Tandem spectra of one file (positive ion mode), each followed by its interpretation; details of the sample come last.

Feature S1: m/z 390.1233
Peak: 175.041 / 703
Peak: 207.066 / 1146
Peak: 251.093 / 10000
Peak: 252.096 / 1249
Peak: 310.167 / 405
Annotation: Ion C16H24NO8S+, likely [M]+ of C16H24NO8S; structure open. Likely class: Cinnamic acids and derivatives. Elutes at 85 s.
Peaks: 207.066 = C11H11O4+; 251.093 = C13H15O5+; 310.167 = C16H24NO5+ loss of SO3
Structure candidates for C16H24NO8S [M]+, most likely first: COc1cc(C=CC(=O)OCC[N+](C)(C)C)cc(OC)c1OS(=O)(=O)O (in silico) (15%); none of these (85%)

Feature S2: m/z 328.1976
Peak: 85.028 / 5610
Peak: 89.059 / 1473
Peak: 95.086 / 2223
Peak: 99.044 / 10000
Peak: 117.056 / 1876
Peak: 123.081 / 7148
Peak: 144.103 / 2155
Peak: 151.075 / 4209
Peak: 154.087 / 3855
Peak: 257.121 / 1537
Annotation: Small ions: 154.087 C8H12NO2+, 144.103 C7H14NO2+, 117.056 C5H9O3+, 95.086 C7H11+, 85.028 C4H5O2+. Candidate ion formulas, none certain: C13H30NO8+ (67% of fragment height); C17H30NO3S+ (71% of fragment height). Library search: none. Elutes at 156 s.

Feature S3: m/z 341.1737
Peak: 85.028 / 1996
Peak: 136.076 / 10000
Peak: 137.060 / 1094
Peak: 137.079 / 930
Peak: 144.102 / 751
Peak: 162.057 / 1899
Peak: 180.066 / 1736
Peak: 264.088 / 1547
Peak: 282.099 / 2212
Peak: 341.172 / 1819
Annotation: Tentative composition C16H25N2O6+. Elutes at 157 s.
Peaks: 85.028 = C4H5O2+; 136.076 = C8H10NO+; 137.060 = C8H9O2+; 144.102 = C7H14NO2+; 162.057 = C9H8NO2+; 180.066 = C9H10NO3+; 264.088 = C13H14NO5+ loss of C3H11NO; 282.099 = C13H16NO6+ loss of C3H9N; 341.172 = C16H25N2O6+ precursor

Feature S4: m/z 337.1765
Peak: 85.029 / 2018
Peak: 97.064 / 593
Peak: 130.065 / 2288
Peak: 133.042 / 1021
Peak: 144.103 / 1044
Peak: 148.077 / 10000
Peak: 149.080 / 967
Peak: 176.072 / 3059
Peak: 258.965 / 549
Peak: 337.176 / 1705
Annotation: Tentative composition C17H25N2O5+. Elutes at 177 s.
Peaks: 85.029 = C4H5O2+; 97.064 = C6H9O+; 130.065 = C9H8N+; 144.103 = C7H14NO2+; 148.077 = C9H10NO+; 176.072 = C10H10NO2+; 337.176 = C17H25N2O5+ precursor
Structure candidates for C17H24N2O5 [M+H]+, most likely first: C[N+](C)(C)CC(CC(=O)[O-])OC(=O)CCC(=O)Nc1ccccc1 (in silico) (14%); none of these (86%)

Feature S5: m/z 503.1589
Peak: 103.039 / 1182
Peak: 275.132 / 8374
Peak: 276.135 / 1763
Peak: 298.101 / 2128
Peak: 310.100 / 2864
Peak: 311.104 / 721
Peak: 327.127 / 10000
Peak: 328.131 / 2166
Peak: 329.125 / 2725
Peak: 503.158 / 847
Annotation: [M+H]+ of C25H27ClN2O7; a weak lead is O=C(O)C1OC(Oc2cnc3c(c2)CCc2cc(Cl)ccc2C3=C2CCNCC2)C(O)C(O)C1O or something close to it. Elutes at 186 s.
Peaks: 103.039 = C4H7O3+; 275.132 = C16H20ClN2+; 298.101 = C18H17ClNO+; 310.100 = C19H17ClNO+; 327.127 = C19H20ClN2O+; 503.158 = C25H28ClN2O7+ precursor
Structure candidates for C25H27ClN2O7 [M+H]+, most likely first: O=C(O)C1OC(Oc2cnc3c(c2)CCc2cc(Cl)ccc2C3=C2CCNCC2)C(O)C(O)C1O (54%); none of these (46%)

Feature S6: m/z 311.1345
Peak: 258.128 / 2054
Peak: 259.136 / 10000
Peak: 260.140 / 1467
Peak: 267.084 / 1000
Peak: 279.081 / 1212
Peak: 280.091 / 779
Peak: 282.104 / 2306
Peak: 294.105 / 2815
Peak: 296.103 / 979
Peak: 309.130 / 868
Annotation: Likely Desloratadine, Clc1ccc2c(c1)CCc1cccnc1C2=C1CCNCC1 (C19H19ClN2, [M+H]+). Elutes at 201 s.
Peaks: 259.136 = C19H17N+•; 267.084 = C17H14ClN+•; 279.081 = C18H14ClN+•; 280.091 = C18H15ClN+ loss of CH5N; 282.104 = C18H17ClN+ loss of CH3N; 294.105 = C19H17ClN+ loss of NH3
Structure candidates for C19H19ClN2 [M+H]+, most likely first: Desloratadine, Clc1ccc2c(c1)CCc1cccnc1C2=C1CCNCC1 (82%); Clc1ccc2c(c1)CCc1ccncc1C2=C1CCNCC1 (4%); none of these (14%)

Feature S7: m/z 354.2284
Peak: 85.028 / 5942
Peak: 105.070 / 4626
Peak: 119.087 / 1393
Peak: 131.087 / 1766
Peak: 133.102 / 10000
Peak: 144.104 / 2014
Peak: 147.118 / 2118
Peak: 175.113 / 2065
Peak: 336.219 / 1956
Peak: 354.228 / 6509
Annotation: Likely the lipid CAR 10:0;O (C17H33NO5, [M+Na]+). Another ion of the same compound would help confirm this. Elutes at 210 s.
Peaks: 85.028 = C4H5O2+; 105.070 = C8H9+; 119.087 = C9H11+; 131.087 = C10H11+; 133.102 = C10H13+; 144.104 = C7H14NO2+; 147.118 = C11H15+; 175.113 = C12H15O+; 354.228 = C17H33NNaO5+ precursor

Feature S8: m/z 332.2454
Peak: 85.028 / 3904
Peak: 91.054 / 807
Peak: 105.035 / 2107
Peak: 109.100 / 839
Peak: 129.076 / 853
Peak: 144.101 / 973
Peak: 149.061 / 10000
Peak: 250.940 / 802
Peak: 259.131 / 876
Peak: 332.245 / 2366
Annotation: Ion formula C17H34NO5+; adduct and structure open. A better scan would help confirm this. Elutes at 251 s.
Peaks: 85.028 = C4H5O2+; 91.054 = C7H7+; 105.035 = C7H5O+; 109.100 = C8H13+; 149.061 = C9H9O2+; 332.245 = C17H34NO5+ precursor

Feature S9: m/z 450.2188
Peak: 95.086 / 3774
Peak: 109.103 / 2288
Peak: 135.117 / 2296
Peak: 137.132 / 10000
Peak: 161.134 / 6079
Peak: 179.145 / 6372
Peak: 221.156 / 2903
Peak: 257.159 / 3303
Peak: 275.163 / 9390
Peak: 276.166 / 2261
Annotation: Small ions: 161.134 C12H17+, 135.117 C10H15+, 109.103 C8H13+, 95.086 C7H11+. Formula: undetermined. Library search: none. Elutes at 270 s.

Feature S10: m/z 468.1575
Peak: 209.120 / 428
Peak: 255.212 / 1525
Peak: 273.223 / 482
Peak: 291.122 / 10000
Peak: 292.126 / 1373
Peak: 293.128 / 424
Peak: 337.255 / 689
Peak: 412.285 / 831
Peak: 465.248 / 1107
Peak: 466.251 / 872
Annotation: Tentative composition C20H28NaO11+. The selected precursor is its M+1 isotope peak. Elutes at 286 s.

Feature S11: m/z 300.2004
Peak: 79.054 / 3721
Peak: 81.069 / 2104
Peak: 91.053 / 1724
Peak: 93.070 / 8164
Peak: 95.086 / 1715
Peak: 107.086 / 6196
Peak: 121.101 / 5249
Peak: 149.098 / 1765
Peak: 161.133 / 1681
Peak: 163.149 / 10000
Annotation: Tentative composition C16H30NO2S+. Elutes at 306 s.
Peaks: 79.054 = C6H7+; 81.069 = C6H9+; 93.070 = C7H9+; 95.086 = C7H11+; 107.086 = C8H11+; 121.101 = C9H13+; 149.098 = C10H13O+; 161.133 = C12H17+; 163.149 = C12H19+

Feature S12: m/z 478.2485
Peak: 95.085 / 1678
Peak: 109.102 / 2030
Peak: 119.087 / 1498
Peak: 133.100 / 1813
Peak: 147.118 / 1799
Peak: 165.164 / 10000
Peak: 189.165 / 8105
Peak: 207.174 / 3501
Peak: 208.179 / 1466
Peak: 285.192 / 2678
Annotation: Small ions: 165.164 C12H21+, 147.118 C11H15+, 109.102 C8H13+, 95.085 C7H11+. Formula: undetermined. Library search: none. Elutes at 306 s.

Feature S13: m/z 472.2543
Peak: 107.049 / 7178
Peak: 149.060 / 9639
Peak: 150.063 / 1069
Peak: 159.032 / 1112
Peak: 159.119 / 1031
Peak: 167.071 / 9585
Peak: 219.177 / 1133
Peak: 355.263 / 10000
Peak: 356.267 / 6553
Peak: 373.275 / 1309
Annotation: Ion C23H38NO9+, likely [M+NH4]+ of C23H34O9; structure open. A better scan would help confirm this. Elutes at 313 s.
Peaks: 107.049 = C7H7O+; 149.060 = C9H9O2+; 159.032 = C9H5NO2+•; 167.071 = C9H11O3+; 219.177 = C15H23O+
Structure candidates for C23H34O9 [M+NH4]+, most likely first: CC(C)(C)c1cc(CCC(=O)OC2OC(C(=O)O)C(O)C(O)C2O)cc(C(C)(C)C)c1O (in silico) (13%); none of these (87%)

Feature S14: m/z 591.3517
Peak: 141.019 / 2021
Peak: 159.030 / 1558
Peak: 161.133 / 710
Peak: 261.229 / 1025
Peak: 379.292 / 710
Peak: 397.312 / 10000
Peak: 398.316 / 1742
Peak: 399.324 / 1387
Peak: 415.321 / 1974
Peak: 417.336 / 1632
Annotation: Tentative composition C33H51O9+. Likely class: Steroids and steroid derivatives. Elutes at 338 s.
Peaks: 141.019 = C6H5O4+; 159.030 = C6H7O5+; 161.133 = C12H17+; 397.312 = C27H41O2+; 399.324 = C27H43O2+; 415.321 = C27H43O3+; 417.336 = C27H45O3+

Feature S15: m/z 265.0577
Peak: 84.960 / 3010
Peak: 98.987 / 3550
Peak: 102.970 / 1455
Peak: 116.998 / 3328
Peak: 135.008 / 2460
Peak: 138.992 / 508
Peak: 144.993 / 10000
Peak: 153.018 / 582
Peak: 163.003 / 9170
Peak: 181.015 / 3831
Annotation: Likely calcium adduct ion: CaC6H18O7Na+. Elutes at 349 s.

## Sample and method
Organism: Homo sapiens
Mass spectrometer: impact
Sample metadata: clinical group: type 1 diabetes; method: C18 RP-UHPLC, positive mode, Bruker Maxis Impact; material: Urine
Study: SEED - Disease-associated microbial species, for disease diagnosis and preventionof Type I diabetes
Keywords: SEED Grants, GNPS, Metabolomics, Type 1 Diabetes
